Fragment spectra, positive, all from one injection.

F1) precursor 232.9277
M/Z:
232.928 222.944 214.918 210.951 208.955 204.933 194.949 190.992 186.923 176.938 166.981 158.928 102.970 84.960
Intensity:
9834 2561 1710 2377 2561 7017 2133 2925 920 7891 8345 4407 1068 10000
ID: Reads as inorganic or metal-containing ion. Retention time: 8.5 min.

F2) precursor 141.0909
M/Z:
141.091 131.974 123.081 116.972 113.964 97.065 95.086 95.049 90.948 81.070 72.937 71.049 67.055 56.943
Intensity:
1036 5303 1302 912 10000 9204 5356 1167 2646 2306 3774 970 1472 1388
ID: The ion is C8H13O2+. Much of the strong signal is not assigned to this ion. Retention time: 8.5 min.

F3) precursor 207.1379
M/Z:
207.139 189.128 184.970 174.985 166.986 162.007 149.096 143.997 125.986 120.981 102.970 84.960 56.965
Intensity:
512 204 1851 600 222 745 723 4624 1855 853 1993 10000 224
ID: The ion is C13H19O2+. This scan alone may not settle the call. Much of the strong signal is not assigned to this ion. Retention time: 8.5 min.

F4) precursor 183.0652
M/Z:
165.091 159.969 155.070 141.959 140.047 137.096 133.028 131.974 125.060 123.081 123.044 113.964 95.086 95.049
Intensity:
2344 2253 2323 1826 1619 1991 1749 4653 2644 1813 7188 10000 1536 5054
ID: Ion C9H11O4+, likely [M+H]+ of C9H10O4; structure open. Retention time: 8.5 min.
Ranked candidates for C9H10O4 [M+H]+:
- Syringaldehyde, COc1cc(C=O)cc(OC)c1O (39%)
- none of these (61%)
Peak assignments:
- 155.070 = C8H11O3+ loss of CO
- 140.047 = C7H8O3+•
- 133.028 = C8H5O2+ loss of CH6O2
- 125.060 = C7H9O2+ loss of C2H2O2
- 123.044 = C7H7O2+ loss of C2H4O2
- 95.086 = C7H11+ loss of C2O4
- 95.049 = C6H7O+ loss of C3H4O3

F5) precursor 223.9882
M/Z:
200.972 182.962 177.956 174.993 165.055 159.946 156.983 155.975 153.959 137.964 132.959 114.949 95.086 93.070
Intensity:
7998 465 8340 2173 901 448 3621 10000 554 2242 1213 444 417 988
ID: Reads as inorganic or metal-containing ion. Retention time: 8.5 min.

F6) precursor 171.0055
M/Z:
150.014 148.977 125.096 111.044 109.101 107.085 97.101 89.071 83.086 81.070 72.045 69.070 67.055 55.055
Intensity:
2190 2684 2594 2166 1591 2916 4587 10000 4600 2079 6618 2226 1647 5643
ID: Reads as inorganic or metal-containing ion. This scan alone may not settle the call. Retention time: 8.5 min.

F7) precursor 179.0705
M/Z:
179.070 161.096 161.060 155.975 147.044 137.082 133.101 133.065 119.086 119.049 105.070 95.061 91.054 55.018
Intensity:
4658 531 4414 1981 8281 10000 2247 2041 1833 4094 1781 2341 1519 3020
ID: The ion is C10H11O3+. Retention time: 8.5 min.
Peak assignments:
- 179.070 = C10H11O3+ (precursor)
- 161.060 = C10H9O2+ loss of H2O
- 147.044 = C9H7O2+ loss of CH4O
- 133.065 = C9H9O+ loss of CH2O2
- 119.049 = C8H7O+ loss of C2H4O2
- 105.070 = C8H9+ loss of C2H2O3
- 91.054 = C7H7+ loss of C3H4O3
- 55.018 = C3H3O+

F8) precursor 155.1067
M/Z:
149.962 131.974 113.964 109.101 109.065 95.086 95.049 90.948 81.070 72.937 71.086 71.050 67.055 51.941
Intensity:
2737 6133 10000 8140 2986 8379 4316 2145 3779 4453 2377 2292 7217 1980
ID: The ion is C9H15O2+. Retention time: 8.5 min.
Ranked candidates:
- 5-pentyl-3H-furan-2-one, CCCCCC1=CCC(=O)O1 as [M+H]+ (5%)
- 4-oxononanoic acid, CCCCCC(=O)CCC(=O)O as [M+H-H2O]+ (5%)
- none of these (90%)
Peak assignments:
- 109.101 = C8H13+ loss of CH2O2
- 109.065 = C7H9O+ loss of C2H6O
- 95.086 = C7H11+ loss of C2H4O2
- 95.049 = C6H7O+ loss of C3H8O
- 81.070 = C6H9+ loss of C3H6O2
- 71.086 = C5H11+ loss of C4H4O2
- 71.050 = C4H7O+ loss of C5H8O
- 67.055 = C5H7+ loss of C4H8O2

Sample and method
Organism or sample type: Homo sapiens
MS platform: Q Exactive
This injection: method: C18 positive ESI, Q Exactive; clinical group: healthy; extract: ethanol-water (9:1); material: nasal cavity
Data set: Amerindians UrbanizationGradient
